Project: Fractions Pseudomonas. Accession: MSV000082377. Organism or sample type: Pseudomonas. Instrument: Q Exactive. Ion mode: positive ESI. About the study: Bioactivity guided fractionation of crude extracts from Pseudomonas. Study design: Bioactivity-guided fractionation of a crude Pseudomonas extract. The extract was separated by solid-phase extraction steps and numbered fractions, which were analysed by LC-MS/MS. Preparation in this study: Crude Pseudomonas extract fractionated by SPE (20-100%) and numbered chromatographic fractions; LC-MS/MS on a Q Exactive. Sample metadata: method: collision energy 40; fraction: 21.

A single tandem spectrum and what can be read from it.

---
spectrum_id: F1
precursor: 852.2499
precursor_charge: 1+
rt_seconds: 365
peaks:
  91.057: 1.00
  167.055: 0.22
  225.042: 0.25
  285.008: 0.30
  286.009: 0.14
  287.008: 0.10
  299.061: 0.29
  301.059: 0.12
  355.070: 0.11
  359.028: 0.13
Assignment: Likely siloxane background ion. Estimated probability 0.95.
